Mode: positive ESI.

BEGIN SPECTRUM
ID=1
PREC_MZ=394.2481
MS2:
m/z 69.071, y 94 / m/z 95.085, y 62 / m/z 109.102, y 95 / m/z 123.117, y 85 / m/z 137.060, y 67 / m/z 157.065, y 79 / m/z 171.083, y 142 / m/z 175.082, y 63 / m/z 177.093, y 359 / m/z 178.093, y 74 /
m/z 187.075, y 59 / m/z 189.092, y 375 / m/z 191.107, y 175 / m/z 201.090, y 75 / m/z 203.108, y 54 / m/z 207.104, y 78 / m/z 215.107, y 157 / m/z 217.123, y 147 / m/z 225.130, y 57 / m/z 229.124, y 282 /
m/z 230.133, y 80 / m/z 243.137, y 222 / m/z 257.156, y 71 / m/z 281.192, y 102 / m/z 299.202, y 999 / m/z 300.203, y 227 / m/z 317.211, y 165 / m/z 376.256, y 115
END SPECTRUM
Probably not a sample metabolite as such: calcium adduct ion, CaC18H39N2O3Na+. Retention time: 14.3 min.

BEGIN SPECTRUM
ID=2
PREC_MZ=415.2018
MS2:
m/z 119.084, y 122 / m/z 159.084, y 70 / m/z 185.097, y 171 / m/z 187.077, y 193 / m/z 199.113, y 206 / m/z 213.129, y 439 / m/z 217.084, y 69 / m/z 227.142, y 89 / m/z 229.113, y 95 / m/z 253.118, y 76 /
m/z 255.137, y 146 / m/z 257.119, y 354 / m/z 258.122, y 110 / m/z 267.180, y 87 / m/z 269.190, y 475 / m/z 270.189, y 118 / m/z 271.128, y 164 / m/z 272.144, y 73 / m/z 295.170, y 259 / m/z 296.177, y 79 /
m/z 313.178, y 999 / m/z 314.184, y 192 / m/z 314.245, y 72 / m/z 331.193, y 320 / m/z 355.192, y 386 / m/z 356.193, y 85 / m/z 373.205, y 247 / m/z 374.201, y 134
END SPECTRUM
Probably not a sample metabolite as such: calcium adduct ion, CaC17H36O7Na+. Retention time: 13.5 min.

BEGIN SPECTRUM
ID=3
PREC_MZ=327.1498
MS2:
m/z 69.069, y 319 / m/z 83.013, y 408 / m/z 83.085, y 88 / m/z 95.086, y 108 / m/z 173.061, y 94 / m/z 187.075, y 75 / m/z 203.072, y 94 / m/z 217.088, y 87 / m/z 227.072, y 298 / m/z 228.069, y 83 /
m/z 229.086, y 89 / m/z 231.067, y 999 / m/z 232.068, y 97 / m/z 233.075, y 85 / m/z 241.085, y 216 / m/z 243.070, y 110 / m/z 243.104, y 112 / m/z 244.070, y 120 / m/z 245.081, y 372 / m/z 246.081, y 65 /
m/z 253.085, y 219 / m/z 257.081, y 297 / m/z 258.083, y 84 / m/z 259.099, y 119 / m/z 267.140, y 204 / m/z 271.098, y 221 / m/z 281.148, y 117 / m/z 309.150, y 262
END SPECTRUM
Likely metal adduct ion. Retention time: 14.4 min.

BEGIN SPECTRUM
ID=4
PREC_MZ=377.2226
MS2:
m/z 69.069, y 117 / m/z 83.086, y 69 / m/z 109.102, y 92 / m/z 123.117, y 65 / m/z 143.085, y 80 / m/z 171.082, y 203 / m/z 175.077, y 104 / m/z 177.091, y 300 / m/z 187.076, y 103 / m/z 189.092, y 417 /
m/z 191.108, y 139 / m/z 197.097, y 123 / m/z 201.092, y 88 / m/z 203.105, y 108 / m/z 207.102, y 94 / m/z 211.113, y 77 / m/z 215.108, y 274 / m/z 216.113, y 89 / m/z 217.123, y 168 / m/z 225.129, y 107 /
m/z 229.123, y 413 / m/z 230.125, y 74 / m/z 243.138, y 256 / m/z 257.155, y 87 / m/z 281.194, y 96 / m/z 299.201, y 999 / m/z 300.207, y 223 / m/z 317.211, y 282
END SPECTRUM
Probably not a sample metabolite as such: calcium adduct ion, CaC18H33N4O2+. Retention time: 14.3 min.

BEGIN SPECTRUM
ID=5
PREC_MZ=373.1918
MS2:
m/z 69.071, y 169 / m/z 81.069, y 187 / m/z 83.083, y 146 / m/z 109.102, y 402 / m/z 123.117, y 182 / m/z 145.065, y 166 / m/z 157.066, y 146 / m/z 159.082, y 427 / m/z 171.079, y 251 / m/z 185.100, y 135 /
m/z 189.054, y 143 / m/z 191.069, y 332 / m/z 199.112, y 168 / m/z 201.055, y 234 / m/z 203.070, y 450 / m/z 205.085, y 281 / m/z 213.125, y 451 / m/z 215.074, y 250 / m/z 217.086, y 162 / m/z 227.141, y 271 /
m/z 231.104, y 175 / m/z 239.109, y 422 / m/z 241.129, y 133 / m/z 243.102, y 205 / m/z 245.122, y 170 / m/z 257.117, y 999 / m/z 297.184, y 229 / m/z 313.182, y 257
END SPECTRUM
Probably not a sample metabolite as such: calcium adduct ion, CaC17H33O6+. Retention time: 15.4 min.

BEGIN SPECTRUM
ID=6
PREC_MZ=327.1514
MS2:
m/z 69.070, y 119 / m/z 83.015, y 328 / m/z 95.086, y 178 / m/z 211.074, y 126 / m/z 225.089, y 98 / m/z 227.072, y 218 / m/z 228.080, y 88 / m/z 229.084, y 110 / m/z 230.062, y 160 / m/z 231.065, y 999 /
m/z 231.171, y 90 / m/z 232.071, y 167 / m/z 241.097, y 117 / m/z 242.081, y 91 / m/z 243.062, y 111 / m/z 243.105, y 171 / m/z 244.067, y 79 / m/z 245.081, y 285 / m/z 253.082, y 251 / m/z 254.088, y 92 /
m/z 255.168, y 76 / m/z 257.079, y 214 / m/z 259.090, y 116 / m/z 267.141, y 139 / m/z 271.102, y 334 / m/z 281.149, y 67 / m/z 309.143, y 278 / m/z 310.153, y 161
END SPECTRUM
Likely metal adduct ion. Retention time: 14.4 min.

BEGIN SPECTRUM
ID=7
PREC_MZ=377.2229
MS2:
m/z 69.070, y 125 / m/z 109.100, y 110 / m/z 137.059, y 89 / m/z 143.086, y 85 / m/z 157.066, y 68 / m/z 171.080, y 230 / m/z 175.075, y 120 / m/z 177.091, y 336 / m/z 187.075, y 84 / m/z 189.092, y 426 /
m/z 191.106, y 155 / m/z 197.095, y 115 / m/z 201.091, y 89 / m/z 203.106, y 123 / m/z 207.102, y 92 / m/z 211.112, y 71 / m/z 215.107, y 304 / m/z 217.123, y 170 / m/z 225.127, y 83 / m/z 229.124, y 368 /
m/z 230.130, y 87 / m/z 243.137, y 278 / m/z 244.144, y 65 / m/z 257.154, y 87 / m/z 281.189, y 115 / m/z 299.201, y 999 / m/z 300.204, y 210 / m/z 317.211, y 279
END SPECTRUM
Probably not a sample metabolite as such: calcium adduct ion, CaC18H33N4O2+. Retention time: 14.3 min.

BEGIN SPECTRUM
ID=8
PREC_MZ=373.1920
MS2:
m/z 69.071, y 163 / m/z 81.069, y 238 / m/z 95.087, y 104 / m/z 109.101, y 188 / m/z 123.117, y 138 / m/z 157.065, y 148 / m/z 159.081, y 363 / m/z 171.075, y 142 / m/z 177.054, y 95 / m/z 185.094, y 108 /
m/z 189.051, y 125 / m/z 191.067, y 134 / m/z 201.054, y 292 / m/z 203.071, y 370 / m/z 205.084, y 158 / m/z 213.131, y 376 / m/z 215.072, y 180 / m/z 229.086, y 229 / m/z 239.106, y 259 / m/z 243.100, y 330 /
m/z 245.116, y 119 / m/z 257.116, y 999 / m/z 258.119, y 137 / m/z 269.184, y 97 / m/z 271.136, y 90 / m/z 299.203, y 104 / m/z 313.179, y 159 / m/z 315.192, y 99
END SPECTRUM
Probably not a sample metabolite as such: calcium adduct ion, CaC17H33O6+. Retention time: 15.4 min.

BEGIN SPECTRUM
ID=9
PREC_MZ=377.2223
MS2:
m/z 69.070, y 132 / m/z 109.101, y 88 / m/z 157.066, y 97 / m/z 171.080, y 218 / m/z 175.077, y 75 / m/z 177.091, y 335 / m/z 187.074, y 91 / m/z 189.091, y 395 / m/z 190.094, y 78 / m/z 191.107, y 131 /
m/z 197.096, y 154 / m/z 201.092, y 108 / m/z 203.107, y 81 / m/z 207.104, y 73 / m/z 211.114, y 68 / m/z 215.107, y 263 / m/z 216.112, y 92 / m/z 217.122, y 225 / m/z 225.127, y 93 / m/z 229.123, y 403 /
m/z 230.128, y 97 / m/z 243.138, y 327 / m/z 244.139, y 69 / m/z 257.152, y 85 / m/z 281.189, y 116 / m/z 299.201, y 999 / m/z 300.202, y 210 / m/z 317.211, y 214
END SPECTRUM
Probably not a sample metabolite as such: calcium adduct ion, CaC18H33N4O2+. Retention time: 14.3 min.

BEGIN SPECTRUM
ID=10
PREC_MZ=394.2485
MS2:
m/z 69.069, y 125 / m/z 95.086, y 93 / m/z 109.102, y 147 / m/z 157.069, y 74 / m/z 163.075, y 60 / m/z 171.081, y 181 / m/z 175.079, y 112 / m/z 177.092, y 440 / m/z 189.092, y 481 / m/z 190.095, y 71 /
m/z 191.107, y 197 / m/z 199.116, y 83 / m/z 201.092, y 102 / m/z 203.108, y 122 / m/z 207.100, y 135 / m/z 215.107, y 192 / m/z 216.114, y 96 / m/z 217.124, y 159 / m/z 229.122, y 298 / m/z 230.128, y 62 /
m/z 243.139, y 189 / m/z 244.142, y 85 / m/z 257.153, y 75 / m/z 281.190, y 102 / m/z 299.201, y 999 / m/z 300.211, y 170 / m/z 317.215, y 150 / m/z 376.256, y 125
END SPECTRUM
Probably not a sample metabolite as such: calcium adduct ion, CaC18H39N2O3Na+. Retention time: 14.3 min.

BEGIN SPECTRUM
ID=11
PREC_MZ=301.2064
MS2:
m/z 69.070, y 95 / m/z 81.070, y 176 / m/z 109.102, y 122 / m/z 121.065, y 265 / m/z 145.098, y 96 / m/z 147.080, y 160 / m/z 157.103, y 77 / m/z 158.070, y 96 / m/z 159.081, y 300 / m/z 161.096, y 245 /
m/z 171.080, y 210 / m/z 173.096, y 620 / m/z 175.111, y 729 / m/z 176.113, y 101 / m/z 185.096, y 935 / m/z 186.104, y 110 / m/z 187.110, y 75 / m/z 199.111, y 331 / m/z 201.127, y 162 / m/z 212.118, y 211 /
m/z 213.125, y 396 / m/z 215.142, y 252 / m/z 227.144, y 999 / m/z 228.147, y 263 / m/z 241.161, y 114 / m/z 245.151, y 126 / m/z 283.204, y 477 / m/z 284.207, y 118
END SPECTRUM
Probably not a sample metabolite as such: calcium adduct ion, CaC18H31N+. Retention time: 15.9 min.

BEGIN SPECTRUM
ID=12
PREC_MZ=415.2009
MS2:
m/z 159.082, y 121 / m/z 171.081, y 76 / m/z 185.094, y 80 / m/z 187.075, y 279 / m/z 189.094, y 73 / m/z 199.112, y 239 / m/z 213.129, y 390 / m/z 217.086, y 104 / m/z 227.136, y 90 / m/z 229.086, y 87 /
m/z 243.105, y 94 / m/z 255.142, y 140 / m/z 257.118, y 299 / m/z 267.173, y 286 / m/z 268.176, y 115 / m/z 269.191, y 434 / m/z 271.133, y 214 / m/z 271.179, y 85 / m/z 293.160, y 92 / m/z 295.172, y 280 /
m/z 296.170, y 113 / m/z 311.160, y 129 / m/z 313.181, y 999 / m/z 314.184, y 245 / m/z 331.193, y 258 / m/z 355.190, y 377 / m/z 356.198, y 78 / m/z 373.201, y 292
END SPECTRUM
Probably not a sample metabolite as such: calcium adduct ion, CaC17H36O7Na+. Retention time: 13.7 min.

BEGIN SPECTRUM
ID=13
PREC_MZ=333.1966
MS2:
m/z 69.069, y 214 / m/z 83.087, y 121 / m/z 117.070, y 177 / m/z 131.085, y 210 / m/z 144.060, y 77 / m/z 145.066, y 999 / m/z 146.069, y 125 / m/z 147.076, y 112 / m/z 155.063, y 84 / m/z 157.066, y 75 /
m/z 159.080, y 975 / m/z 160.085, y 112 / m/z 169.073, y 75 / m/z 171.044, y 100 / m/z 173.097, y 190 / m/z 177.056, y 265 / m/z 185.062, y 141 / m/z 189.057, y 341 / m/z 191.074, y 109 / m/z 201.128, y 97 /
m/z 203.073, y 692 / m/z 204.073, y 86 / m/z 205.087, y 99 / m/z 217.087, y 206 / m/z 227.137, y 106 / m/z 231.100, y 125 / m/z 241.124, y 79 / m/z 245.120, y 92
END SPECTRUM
Probably not a sample metabolite as such: calcium adduct ion, CaC18H31NO2+. Retention time: 13.3 min.

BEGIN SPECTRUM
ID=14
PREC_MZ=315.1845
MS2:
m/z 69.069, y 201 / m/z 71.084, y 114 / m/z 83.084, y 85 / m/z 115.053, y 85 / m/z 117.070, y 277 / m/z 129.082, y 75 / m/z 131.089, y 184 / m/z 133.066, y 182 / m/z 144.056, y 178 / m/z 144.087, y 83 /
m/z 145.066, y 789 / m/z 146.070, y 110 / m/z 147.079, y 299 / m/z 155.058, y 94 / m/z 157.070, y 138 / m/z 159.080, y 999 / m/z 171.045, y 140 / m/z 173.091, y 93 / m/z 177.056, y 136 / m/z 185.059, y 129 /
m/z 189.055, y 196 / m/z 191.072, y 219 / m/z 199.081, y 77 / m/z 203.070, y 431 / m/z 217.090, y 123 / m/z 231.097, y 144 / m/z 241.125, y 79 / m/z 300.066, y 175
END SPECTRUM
Probably not a sample metabolite as such: calcium adduct ion, CaC15H31O4+. Retention time: 16.0 min.

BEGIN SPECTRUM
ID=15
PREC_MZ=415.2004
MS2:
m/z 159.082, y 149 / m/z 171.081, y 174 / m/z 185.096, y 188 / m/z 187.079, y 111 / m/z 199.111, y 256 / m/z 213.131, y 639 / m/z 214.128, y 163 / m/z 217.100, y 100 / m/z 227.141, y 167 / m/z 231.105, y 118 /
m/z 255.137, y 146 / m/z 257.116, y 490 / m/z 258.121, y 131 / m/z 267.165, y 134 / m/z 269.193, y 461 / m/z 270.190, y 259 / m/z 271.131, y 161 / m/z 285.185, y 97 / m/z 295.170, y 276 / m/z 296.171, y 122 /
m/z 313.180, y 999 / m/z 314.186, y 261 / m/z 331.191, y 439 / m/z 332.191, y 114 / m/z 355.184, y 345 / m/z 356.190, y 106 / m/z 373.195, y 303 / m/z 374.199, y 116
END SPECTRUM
Probably not a sample metabolite as such: calcium adduct ion, CaC17H36O7Na+. Retention time: 13.5 min.

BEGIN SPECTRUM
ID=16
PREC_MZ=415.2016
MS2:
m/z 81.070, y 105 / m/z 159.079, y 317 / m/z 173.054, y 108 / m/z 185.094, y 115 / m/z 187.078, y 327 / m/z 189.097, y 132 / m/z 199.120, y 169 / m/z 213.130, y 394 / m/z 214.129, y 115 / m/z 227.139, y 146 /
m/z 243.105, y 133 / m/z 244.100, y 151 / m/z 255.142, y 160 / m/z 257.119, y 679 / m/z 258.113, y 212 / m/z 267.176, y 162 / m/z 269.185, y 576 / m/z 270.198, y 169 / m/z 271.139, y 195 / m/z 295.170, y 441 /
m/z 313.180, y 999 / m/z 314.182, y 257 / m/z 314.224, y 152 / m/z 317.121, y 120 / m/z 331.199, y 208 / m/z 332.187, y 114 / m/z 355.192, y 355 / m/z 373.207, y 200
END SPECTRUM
Probably not a sample metabolite as such: calcium adduct ion, CaC17H36O7Na+. Retention time: 13.7 min.

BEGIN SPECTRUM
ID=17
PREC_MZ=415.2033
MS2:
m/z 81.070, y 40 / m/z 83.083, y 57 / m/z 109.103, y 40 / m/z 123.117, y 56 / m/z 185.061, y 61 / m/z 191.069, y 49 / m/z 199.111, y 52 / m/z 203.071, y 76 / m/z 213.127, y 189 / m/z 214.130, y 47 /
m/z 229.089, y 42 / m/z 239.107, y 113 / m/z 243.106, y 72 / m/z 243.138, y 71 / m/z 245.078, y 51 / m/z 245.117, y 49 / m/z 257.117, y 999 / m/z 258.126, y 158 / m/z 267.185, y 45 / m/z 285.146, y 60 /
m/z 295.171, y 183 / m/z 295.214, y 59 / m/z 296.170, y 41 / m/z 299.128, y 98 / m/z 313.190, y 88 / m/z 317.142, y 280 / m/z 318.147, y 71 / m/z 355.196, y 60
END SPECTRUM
Tentative composition C22H32NaO6+. This ion alone may not settle the call. Retention time: 13.3 min.
Fragment ions: 317.142 = C18H21O5+; 299.128 = C16H20NaO4+; 295.171 = C20H23O2+; 239.107 = C14H16NaO2+; 203.071 = C12H11O3+; 185.061 = C12H9O2+; 123.117 = C9H15+

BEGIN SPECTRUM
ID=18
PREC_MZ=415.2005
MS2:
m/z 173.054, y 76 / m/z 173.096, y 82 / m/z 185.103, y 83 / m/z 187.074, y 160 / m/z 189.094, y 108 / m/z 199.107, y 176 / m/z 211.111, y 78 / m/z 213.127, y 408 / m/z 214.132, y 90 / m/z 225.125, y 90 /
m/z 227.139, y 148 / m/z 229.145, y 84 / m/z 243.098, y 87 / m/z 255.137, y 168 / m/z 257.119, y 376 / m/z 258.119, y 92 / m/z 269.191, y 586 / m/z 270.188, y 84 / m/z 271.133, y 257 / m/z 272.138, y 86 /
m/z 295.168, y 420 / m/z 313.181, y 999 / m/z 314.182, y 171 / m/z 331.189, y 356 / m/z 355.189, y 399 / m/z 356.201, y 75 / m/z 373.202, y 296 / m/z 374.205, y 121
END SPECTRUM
Probably not a sample metabolite as such: calcium adduct ion, CaC17H36O7Na+. Retention time: 13.5 min.

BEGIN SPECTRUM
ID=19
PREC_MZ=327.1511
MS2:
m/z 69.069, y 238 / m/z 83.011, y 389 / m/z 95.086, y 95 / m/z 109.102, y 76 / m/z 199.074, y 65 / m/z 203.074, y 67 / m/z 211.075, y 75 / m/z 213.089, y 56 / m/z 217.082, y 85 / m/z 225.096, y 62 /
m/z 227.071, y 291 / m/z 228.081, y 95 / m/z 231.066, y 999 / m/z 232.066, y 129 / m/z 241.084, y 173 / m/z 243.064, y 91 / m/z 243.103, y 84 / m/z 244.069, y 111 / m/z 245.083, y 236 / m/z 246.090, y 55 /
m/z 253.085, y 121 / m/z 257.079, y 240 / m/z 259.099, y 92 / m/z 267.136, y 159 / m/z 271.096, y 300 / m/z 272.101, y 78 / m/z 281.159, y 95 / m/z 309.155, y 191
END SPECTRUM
Likely metal adduct ion. Retention time: 14.4 min.

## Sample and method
Organism or sample type: Eremophila glabra
MS platform: micrOTOF-Q II
Material: leaf extract
Setting: eremean
Phylogenetic clade: h14
Data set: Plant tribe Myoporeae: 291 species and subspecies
